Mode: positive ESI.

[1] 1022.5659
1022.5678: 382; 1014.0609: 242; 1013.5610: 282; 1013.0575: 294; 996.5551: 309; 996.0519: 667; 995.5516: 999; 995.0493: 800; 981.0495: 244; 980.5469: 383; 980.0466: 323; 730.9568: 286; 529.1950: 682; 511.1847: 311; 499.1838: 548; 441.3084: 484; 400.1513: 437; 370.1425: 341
Precursor loses HCN to 995.5516. It comes off at 4.8 min.

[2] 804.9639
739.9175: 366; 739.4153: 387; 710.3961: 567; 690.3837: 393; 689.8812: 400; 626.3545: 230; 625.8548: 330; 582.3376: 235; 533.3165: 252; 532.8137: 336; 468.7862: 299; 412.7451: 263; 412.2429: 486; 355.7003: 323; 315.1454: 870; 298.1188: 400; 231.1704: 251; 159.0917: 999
Small ions: 159.0917 C10H11N2+. Possible markers: 159.0917 (tryptophan immonium). It comes off at 4.6 min.

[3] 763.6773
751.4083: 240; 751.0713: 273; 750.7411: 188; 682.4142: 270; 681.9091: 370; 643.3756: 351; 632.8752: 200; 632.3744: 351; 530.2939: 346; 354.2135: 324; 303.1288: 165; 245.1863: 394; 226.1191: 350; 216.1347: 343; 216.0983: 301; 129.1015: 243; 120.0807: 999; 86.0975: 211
Small ions: 120.0807 C8H10N+. Possible markers: 120.0807 (phenylalanine immonium). It comes off at 4.5 min.

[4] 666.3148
485.2190: 636 = C27H33O8+; 467.2076: 493; 449.1938: 354; 277.0709: 450 = C14H13O6+; 253.1250: 372; 243.1396: 799; 225.1284: 454 = C16H17O+; 201.1274: 421 = C14H17O+; 183.1171: 541 = C14H15+; 173.1329: 402 = C13H17+; 159.1166: 461 = C12H15+; 157.1015: 848 = C12H13+; 145.1012: 438 = C11H13+; 143.0863: 451 = C11H11+; 139.0390: 999 = C7H7O3+; 131.0858: 585 = C10H11+; 129.0697: 565 = C10H9+; 117.0706: 419 = C9H9+
[M+H]+ of C33H47NO13; best candidate, uncertain: Natamycin, CC1CC=CC=CC=CC=CC(OC2OC(C)C(O)C(N)C2O)CC2OC(O)(CC(O)CC3OC3C=CC(=O)O1)CC(O)C2C(=O)O. Class: Organooxygen compounds. It comes off at 4.8 min.
Chance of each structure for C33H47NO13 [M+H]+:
Natamycin, CC1CC=CC=CC=CC=CC(OC2OC(C)C(O)C(N)C2O)CC2OC(O)(CC(O)CC3OC3C=CC(=O)O1)CC(O)C2C(=O)O: 0.52
CC1CC=CC=CC=CC=CC(OC2OC(C)C(O)C(N)C2O)CC(O)C(C(=O)O)C(O)CC(=O)CC(O)CC2OC2C=CC(=O)O1: 0.23
CC1CC=CC=CC=CC=CC(OC2OC(C)C(N)C(O)C2O)CC2OC(O)(CC(O)CC3OC3C=CC(=O)O1)CC(O)C2C(=O)O: 0.13
not listed: 0.12

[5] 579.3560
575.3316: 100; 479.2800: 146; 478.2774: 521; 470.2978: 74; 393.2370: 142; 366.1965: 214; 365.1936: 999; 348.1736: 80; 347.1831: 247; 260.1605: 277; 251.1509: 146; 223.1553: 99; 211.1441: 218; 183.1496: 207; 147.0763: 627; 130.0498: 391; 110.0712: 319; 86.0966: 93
Small ions: 147.0763 C5H11N2O3+, 130.0498 C5H8NO3+, 110.0712 C5H8N3+, 86.0966 C5H12N+. Possible markers: 110.0712 (histidine immonium). It comes off at 4.7 min.

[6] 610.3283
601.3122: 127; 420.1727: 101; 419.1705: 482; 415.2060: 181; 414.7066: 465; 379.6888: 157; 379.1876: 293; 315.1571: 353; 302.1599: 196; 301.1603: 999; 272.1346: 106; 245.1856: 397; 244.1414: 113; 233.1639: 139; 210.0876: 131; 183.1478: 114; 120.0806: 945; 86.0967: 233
Small ions: 120.0806 C8H10N+, 86.0967 C5H12N+. Possible markers: 120.0806 (phenylalanine immonium), 86.0967 (leucine or isoleucine immonium). It comes off at 4.5 min.

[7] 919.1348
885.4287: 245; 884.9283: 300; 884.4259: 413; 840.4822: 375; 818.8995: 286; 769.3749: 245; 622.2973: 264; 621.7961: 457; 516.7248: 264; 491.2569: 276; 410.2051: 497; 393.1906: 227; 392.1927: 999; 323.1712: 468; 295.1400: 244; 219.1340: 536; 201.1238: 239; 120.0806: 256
Small ions: 120.0806 C8H10N+. Possible markers: 120.0806 (phenylalanine immonium). It comes off at 4.7 min.

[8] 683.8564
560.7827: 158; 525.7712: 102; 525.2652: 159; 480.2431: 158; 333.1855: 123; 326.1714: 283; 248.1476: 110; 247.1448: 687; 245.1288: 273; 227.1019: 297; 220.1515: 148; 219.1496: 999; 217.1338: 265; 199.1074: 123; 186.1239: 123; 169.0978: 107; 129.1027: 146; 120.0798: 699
Small ions: 129.1027 C6H13N2O+. It comes off at 4.5 min.

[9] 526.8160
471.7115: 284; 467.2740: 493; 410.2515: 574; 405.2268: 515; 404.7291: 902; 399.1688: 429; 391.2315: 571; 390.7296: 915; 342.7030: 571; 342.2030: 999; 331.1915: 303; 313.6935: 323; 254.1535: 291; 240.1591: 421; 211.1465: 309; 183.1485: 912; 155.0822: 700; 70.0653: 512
Small ions: 70.0653 C4H8N+. Possible markers: 70.0653 (proline immonium). It comes off at 4.4 min.

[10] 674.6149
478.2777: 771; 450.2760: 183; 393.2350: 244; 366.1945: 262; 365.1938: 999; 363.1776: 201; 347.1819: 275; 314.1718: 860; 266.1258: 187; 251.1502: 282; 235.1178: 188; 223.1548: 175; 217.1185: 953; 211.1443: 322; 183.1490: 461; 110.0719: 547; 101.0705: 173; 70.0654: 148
Small ions: 101.0705 C4H9N2O+, 70.0654 C4H8N+. It comes off at 4.7 min.

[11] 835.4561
835.4557: 431 = precursor; 705.3643: 482 = C37H49N6O8+; 704.3629: 790; 676.3663: 274; 592.2853: 241; 591.2762: 712; 463.2199: 728; 373.2441: 337; 371.1913: 665; 355.2361: 323; 341.1826: 277; 334.1754: 999 = C17H24N3O4+; 258.1070: 418; 243.1341: 470; 240.0967: 300; 221.0916: 743 = C11H13N2O3+; 193.0978: 444 = C10H13N2O2+; 86.0974: 249 = C5H12N+
C39H63N8O12+; most likely C39H62N8O12 as [M+H]+. No structure assigned. Class: Carboxylic acids and derivatives. It comes off at 4.5 min.

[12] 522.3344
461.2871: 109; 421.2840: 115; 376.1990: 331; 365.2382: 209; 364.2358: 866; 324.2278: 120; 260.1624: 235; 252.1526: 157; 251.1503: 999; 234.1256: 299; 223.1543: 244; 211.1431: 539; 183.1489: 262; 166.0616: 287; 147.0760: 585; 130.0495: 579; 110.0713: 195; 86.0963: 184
Small ions: 147.0760 C5H11N2O3+, 130.0495 C5H8NO3+, 110.0713 C5H8N3+, 86.0963 C5H12N+. Possible markers: 110.0713 (histidine immonium), 86.0963 (leucine or isoleucine immonium). It comes off at 4.7 min.

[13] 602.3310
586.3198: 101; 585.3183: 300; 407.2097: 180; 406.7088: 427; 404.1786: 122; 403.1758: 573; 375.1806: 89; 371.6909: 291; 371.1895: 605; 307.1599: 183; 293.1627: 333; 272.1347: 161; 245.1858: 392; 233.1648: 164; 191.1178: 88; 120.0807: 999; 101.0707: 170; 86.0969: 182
Small ions: 120.0807 C8H10N+, 101.0707 C4H9N2O+, 86.0969 C5H12N+. Possible markers: 120.0807 (phenylalanine immonium), 86.0969 (leucine or isoleucine immonium). It comes off at 4.7 min.

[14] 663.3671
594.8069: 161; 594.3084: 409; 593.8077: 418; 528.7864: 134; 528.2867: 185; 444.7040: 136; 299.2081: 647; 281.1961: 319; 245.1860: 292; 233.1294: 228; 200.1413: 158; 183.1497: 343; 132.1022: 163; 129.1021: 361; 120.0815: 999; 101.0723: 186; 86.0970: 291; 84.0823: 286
Small ions: 132.1022 C6H14NO2+, 120.0815 C8H10N+, 86.0970 C5H12N+. Possible markers: 120.0815 (phenylalanine immonium), 86.0970 (leucine or isoleucine immonium). It comes off at 4.6 min.

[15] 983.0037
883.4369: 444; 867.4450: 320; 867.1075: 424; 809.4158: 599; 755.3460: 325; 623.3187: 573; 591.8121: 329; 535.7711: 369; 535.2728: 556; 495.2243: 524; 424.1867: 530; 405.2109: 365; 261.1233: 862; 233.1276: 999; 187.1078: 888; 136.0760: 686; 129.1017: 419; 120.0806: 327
Small ions: 136.0760 C8H10NO+, 120.0806 C8H10N+. Possible markers: 136.0760 (tyrosine immonium), 120.0806 (phenylalanine immonium). It comes off at 4.4 min.

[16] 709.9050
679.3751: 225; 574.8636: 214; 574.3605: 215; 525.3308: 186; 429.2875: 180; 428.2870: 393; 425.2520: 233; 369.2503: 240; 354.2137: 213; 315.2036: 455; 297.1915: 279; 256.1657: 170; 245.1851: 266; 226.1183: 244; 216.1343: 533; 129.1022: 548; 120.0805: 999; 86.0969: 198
Small ions: 120.0805 C8H10N+, 86.0969 C5H12N+. Possible markers: 120.0805 (phenylalanine immonium), 86.0969 (leucine or isoleucine immonium). It comes off at 4.5 min.

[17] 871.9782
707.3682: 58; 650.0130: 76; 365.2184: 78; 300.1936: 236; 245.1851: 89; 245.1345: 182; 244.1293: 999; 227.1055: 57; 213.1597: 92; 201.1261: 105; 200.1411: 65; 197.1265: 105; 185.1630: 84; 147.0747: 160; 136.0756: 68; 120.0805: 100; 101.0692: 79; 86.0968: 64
Small ions: 120.0805 C8H10N+, 86.0968 C5H12N+. It comes off at 4.7 min.

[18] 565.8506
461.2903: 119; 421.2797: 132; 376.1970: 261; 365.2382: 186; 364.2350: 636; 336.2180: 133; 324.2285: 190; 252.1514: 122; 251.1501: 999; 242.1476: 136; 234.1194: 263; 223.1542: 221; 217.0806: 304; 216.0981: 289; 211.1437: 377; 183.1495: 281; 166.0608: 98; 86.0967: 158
Small ions: 86.0967 C5H12N+. Possible markers: 86.0967 (leucine or isoleucine immonium). It comes off at 4.7 min.

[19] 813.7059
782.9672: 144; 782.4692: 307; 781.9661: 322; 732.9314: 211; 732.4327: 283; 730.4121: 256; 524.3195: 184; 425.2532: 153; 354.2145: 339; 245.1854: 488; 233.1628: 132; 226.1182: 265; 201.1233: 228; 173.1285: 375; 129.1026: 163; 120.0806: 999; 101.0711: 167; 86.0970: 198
Small ions: 129.1026 C6H13N2O+, 120.0806 C8H10N+, 101.0711 C4H9N2O+, 86.0970 C5H12N+. Possible markers: 120.0806 (phenylalanine immonium), 86.0970 (leucine or isoleucine immonium). It comes off at 4.6 min.

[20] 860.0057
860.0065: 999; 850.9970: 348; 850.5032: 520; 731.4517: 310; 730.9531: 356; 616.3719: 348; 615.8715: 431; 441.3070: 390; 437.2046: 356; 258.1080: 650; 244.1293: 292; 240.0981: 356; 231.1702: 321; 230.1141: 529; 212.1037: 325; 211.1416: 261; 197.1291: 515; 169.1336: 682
Not annotated. It comes off at 4.8 min.

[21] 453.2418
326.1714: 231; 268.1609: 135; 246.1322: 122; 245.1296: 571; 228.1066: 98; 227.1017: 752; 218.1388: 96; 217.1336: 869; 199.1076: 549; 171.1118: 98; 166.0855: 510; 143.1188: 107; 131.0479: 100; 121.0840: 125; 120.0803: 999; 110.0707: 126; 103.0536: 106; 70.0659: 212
Small ions: 143.1188 C7H15N2O+, 120.0803 C8H10N+, 110.0707 C5H8N3+, 103.0536 C8H7+, 70.0659 C4H8N+. Possible markers: 120.0803 (phenylalanine immonium), 70.0659 (proline immonium). It comes off at 4.6 min.

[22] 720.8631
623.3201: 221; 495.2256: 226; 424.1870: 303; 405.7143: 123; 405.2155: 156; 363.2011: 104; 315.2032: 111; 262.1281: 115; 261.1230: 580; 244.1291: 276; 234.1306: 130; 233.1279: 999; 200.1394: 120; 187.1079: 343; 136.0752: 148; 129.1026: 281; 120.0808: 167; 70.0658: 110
Small ions: 129.1026 C6H13N2O+, 120.0808 C8H10N+, 70.0658 C4H8N+. Possible markers: 120.0808 (phenylalanine immonium). It comes off at 4.6 min.

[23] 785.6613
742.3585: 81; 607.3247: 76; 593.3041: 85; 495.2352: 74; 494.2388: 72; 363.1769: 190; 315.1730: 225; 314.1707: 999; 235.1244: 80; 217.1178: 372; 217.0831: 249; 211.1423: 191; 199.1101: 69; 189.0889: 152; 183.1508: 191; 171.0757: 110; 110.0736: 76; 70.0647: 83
Small ions: 171.0757 C7H11N2O3+, 70.0647 C4H8N+. It comes off at 4.8 min.

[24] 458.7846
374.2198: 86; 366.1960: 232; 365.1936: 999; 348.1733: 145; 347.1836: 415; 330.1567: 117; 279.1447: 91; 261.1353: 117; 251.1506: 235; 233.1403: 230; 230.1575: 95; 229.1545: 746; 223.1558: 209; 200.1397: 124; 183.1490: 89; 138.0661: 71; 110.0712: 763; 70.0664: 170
Small ions: 138.0661 C6H8N3O+, 110.0712 C5H8N3+. Possible markers: 110.0712 (histidine immonium). It comes off at 4.6 min.

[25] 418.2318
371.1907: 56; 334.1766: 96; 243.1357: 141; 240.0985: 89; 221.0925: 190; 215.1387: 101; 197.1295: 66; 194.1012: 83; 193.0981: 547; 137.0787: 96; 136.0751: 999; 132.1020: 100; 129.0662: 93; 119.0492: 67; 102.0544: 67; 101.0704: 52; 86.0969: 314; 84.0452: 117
Small ions: 132.1020 C6H14NO2+, 102.0544 C4H8NO2+, 101.0704 C4H9N2O+, 86.0969 C5H12N+, 84.0452 C4H6NO+. Possible markers: 86.0969 (leucine or isoleucine immonium). It comes off at 4.4 min.

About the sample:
Source given for the study: food metagenome
MS platform: maXis
Preparation in this study: Ethanol extraction (FoodOmics protocol); C18 reversed-phase UHPLC; Bruker maXis Impact qTOF, positive polarity, MS and MS/MS.
Extract: ethanol
Material: yogurt
Method: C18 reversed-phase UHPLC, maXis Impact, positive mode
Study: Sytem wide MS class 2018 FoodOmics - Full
